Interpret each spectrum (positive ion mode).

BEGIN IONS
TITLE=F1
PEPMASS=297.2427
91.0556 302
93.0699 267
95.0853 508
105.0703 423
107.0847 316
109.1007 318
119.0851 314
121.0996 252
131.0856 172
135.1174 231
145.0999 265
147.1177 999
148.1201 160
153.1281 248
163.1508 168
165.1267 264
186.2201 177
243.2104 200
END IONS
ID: C18H33O3+; most likely C18H32O3 as [M+H]+. No structure assigned. Retention 8.2 min.
Peak formulas, by exact mass: 243.2104: C18H27+ (loss of 3 H2O); 165.1267: C11H17O+ (loss of C7H16O2); 153.1281: C10H17O+ (loss of C8H16O2); 147.1177: C11H15+ (loss of C7H18O3); 135.1174: C10H15+ (loss of C8H18O3); 131.0856: C10H11+ (loss of C8H22O3); 119.0851: C9H11+ (loss of C9H22O3); 109.1007: C8H13+ (loss of C10H20O3); 107.0847: C8H11+ (loss of C10H22O3); 105.0703: C8H9+ (loss of C10H24O3); 95.0853: C7H11+; 93.0699: C7H9+

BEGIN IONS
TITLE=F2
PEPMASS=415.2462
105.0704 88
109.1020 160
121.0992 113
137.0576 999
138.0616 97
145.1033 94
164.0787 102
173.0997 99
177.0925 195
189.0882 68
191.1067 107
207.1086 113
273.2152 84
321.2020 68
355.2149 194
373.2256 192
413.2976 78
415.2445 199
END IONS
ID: Ion formula probably C23H36NaO5+. Retention 8.8 min.
Peak formulas, by exact mass: 415.2445: precursor; 191.1067: C12H15O2+; 189.0882: C10H14NaO2+; 137.0576: C6H10NaO2+; 109.1020: C8H13+; 105.0704: C8H9+

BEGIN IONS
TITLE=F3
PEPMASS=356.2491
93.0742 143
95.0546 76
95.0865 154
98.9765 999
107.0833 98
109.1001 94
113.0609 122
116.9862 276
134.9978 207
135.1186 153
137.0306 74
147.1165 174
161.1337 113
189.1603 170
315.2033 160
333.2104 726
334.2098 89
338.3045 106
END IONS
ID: Small ions: 147.1165 C11H15+. Retention 8.9 min.

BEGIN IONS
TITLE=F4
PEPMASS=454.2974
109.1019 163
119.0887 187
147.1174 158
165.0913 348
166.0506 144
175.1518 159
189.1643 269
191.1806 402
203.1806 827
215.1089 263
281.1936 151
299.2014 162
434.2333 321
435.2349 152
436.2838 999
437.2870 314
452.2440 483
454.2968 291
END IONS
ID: Small ions: 165.0913 C10H13O2+, 147.1174 C11H15+. Retention 9.9 min.

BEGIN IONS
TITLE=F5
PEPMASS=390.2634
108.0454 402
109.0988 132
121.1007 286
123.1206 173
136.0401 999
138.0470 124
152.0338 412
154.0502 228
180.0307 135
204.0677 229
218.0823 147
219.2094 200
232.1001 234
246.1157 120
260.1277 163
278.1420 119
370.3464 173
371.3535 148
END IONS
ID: Ion formula probably C23H36NO4+. A better scan would help confirm this. Retention 10.0 min.
Peak formulas, by exact mass: 260.1277: C15H18NO3+ (loss of C8H18O); 218.0823: C12H12NO3+ (loss of C11H24O); 154.0502: C7H8NO3+; 152.0338: C7H6NO3+; 136.0401: C7H6NO2+; 121.1007: C9H13+; 108.0454: C6H6NO+

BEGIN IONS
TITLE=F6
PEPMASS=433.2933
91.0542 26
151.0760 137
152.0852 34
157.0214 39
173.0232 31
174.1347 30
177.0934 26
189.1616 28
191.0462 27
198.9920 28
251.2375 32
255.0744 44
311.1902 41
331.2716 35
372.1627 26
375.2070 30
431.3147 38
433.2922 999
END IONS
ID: Small ions: 174.1347 C6H16N5O+, 151.0760 C9H11O2+, 91.0542 C7H7+. Often a marker: 91.0542 (benzyl or tropylium); isomers are possible. Retention 10.3 min.

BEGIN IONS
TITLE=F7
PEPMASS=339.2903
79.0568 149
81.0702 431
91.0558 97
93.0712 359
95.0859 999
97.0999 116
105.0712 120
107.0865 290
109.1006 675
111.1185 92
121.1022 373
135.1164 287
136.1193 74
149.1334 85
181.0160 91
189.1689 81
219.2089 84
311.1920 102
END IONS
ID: Ion formula probably C21H39O3+. This ion alone may not settle the call. Retention 10.3 min.
Peak formulas, by exact mass: 149.1334: C11H17+ (loss of C10H22O3); 135.1164: C10H15+; 121.1022: C9H13+; 109.1006: C8H13+; 107.0865: C8H11+; 95.0859: C7H11+; 81.0702: C6H9+

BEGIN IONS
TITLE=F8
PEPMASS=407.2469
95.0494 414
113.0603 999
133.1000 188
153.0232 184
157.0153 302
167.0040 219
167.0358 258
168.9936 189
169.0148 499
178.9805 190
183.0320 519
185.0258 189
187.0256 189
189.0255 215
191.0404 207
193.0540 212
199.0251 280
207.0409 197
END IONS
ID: Small ions: 113.0603 C6H9O2+, 95.0494 C6H7O+. Retention 10.5 min.

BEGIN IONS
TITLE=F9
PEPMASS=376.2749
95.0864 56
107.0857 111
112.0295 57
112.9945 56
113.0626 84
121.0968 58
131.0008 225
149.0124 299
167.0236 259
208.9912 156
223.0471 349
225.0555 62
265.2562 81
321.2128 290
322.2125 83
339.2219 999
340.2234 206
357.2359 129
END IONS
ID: Small ions: 121.0968 C4H13N2O2+, 107.0857 C8H11+. Retention 10.6 min.

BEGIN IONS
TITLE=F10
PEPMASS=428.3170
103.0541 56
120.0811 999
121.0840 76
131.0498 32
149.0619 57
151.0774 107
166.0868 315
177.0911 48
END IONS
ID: Tentatively the lipid FA 18:2 amide of phenylalanine (C27H41NO3, [M+H]+). Retention 10.8 min.
Peak formulas, by exact mass: 177.0911: C11H13O2+; 166.0868: C9H12NO2+; 120.0811: C8H10N+; 103.0541: C8H7+

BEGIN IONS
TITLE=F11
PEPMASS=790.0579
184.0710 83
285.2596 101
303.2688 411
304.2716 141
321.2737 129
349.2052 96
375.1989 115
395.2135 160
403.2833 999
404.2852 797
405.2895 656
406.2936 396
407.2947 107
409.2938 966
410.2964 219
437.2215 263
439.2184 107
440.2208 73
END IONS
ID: No confident match or formula. Retention 11.0 min.

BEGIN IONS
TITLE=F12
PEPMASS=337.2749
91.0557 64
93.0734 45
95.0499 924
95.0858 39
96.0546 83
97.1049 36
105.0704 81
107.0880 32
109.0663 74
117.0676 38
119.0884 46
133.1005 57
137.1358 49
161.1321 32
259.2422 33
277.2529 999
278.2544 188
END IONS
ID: C21H37O3+; most likely C21H36O3 as [M+H]+. No structure assigned. Retention 11.2 min.
Peak formulas, by exact mass: 277.2529: C19H33O+ (loss of C2H4O2); 133.1005: C10H13+; 105.0704: C8H9+; 95.0499: C6H7O+
Ranked candidates for C21H36O3 [M+H]+: CCCCCCCCCCCCCCc1ccc(CC(=O)OC)o1 (in silico): 0.20; [(16E)-4-oxononadeca-16,18-dienyl] acetate, C=CC=CCCCCCCCCCCCC(=O)CCCOC(C)=O: 0.05; not listed: 0.75

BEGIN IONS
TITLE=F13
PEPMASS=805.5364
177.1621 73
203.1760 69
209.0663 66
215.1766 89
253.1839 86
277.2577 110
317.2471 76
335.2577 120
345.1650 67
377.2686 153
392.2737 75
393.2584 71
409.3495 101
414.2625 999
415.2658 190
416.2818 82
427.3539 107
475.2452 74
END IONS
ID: Tentatively 5-(hexadecanoylamino)-2-hydroxybenzoic acid, CCCCCCCCCCCCCCCC(=O)Nc1ccc(O)c(C(=O)O)c1 or a related isomer (C23H37NO4, [2M+Na]+). Class: Benzene and substituted derivatives. This ion alone may not settle the call. Retention 11.2 min.
Peak formulas, by exact mass: 377.2686: C23H37O4+; 335.2577: C21H35O3+; 317.2471: C21H33O2+; 209.0663: C7H13O7+; 203.1760: C10H23N2O2+

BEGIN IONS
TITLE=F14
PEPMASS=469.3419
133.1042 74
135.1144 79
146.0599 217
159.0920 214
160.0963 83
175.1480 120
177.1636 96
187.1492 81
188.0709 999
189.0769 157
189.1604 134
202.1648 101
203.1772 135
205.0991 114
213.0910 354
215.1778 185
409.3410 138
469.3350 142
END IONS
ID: Ion formula probably C29H45N2O3+. Class: Carboxylic acids and derivatives. Retention 11.2 min.
Peak formulas, by exact mass: 213.0910: C14H13O2+; 189.1604: C9H21N2O2+; 188.0709: C11H10NO2+; 187.1492: C14H19+; 177.1636: C13H21+; 175.1480: C13H19+; 159.0920: C10H11N2+; 146.0599: C9H8NO+

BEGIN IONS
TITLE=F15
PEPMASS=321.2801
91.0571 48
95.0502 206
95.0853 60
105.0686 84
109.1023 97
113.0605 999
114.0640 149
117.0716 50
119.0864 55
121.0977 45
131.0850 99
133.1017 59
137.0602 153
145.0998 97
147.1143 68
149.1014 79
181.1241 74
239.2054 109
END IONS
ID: Tentatively pregnanediol, CC(O)C1CCC2C3CCC4CC(O)CCC4(C)C3CCC12C or a related isomer (C21H36O2, [M+H]+). Class: Steroids and steroid derivatives. A better scan would help confirm this. Retention 11.5 min.
Peak formulas, by exact mass: 137.0602: C8H9O2+ (loss of C13H28); 133.1017: C10H13+ (loss of C11H24O2); 131.0850: C10H11+ (loss of C11H26O2); 119.0864: C9H11+; 113.0605: C6H9O2+; 95.0853: C7H11+; 95.0502: C6H7O+
Ranked candidates for C21H36O2 [M+H]+: pregnanediol, CC(O)C1CCC2C3CCC4CC(O)CCC4(C)C3CCC12C: 0.35; bolasterone m, CC1CC2CC(O)CCC2(C)C2CCC3(C)C(CCC3(C)O)C12: 0.05; CC(O)C1CCC2C3CCC4CC(C)(O)CCC4C3CCC12C: 0.03; not listed: 0.57

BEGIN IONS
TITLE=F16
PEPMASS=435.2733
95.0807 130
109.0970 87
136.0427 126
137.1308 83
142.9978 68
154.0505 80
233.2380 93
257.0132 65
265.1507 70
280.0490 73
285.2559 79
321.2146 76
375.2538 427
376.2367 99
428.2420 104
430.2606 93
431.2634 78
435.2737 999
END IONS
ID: Small ions: 154.0505 C7H8NO3+, 142.9978 C5H3O5+. Retention 11.7 min.

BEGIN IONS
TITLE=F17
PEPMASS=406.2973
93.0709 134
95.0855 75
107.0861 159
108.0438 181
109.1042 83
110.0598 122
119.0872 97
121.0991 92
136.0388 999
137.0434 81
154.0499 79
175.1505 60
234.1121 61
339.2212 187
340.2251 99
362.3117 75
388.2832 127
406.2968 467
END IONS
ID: Formula candidates: C24H40NO4+ (score 0.62, explains 47%). If right, neutral C24H39NO4, [M+H]+. Assuming C24H40NO4+: fragment formulas: 234.1121 C13H16NO3+, 154.0499 C7H8NO3+, 136.0388 C7H6NO2+, 110.0598 C6H8NO+, 108.0438 C6H6NO+, 107.0861 C8H11+, 95.0855 C7H11+, 93.0709 C7H9+. Retention 12.0 min.

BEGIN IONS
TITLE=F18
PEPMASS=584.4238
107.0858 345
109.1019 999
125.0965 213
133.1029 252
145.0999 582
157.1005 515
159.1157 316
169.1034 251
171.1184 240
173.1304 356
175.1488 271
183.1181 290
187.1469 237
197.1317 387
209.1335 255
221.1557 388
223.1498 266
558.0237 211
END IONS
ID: Small ions: 125.0965 C8H13O+, 109.1019 C8H13+, 107.0858 C8H11+. Retention 12.3 min.

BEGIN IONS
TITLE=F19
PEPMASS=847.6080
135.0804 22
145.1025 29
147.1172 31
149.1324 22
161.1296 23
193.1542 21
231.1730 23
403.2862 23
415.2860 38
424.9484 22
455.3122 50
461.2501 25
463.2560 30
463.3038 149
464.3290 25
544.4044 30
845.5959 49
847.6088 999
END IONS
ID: Small ions: 149.1324 C11H17+, 147.1172 C11H15+, 135.0804 C9H11O+. Retention 13.1 min.

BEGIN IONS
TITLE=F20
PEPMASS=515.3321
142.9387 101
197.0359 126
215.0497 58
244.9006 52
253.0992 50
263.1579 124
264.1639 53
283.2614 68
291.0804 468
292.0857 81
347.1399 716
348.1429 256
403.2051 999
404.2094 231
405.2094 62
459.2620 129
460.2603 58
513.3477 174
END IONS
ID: C31H48O4P+; most likely C31H47O4P as [M+H]+. No structure assigned. Retention 13.3 min.
Peak formulas, by exact mass: 403.2051: C23H32O4P+ (loss of C8H16); 347.1399: C19H24O4P+ (loss of C12H24); 253.0992: C13H18O3P+; 197.0359: C9H10O3P+
Ranked candidates for C31H47O4P [M+H]+: CC(=O)CP(=O)(Oc1ccc(C(C)(C)C)cc1C(C)(C)C)Oc1ccc(C(C)(C)C)cc1C(C)(C)C (in silico): 0.06; CC(C)(C)c1cc2c(c(C(C)(C)C)c1)OP(=O)(O)Oc1c(cc(C(C)(C)C)cc1C(C)(C)C)CCC2: 0.06; not listed: 0.88

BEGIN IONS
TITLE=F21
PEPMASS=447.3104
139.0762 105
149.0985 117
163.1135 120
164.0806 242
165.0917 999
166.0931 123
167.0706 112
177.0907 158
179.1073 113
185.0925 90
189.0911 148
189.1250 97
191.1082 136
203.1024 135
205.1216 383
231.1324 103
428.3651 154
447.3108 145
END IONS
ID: Ion formula probably C27H43O5+. Retention 13.3 min.
Peak formulas, by exact mass: 447.3108: precursor; 205.1216: C13H17O2+; 189.0911: C12H13O2+; 179.1073: C11H15O2+; 177.0907: C11H13O2+; 167.0706: C9H11O3+; 165.0917: C10H13O2+; 139.0762: C8H11O2+

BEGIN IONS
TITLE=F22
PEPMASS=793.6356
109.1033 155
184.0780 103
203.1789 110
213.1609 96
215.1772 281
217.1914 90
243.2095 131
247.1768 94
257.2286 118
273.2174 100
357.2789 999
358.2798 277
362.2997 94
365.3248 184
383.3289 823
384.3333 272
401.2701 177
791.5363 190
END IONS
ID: Unknown. Retention 13.9 min.

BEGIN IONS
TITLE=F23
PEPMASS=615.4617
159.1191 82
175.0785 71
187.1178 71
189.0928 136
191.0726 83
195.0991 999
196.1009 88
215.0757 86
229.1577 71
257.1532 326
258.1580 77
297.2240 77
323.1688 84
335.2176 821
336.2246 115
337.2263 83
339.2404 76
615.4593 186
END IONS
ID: Ion formula probably C36H64NaO6+. The call may need more than this one scan. Retention 14.1 min.
Peak formulas, by exact mass: 615.4593: precursor; 257.1532: C17H21O2+; 195.0991: C9H16NaO3+

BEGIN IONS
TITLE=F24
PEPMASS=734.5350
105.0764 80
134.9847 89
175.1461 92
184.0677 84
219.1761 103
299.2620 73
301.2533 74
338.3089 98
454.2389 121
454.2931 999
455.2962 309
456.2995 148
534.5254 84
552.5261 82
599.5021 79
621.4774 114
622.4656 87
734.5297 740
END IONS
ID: Ion formula probably C44H73NNaO6+. This ion alone may not settle the call. Retention 14.9 min.
Peak formulas, by exact mass: 734.5297: precursor; 621.4774: C40H63NO4+•; 534.5254: C35H68NO2+; 454.2931: C26H41NNaO4+; 301.2533: C21H33O+

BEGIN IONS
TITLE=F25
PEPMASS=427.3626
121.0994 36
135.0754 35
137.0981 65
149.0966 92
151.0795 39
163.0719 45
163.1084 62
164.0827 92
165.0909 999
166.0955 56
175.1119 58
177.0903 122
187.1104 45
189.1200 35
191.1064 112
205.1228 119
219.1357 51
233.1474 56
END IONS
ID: Small ions: 163.1084 C6H15N2O3+, 149.0966 C10H13O+. Retention 15.8 min.

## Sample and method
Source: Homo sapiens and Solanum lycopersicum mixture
MS platform: maXis
Preparation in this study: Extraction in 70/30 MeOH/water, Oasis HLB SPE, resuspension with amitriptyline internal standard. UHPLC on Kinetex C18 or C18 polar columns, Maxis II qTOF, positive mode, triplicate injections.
Sample: material: mixture of human serum (NIST SRM 1950), human fecal extracts and tomato seedling extract; serum percent: 0; extract: 70/30 methanol/water, SPE Oasis HLB
Dataset: Gradient benchmark dataset for ordination methods (q-TOF data only)
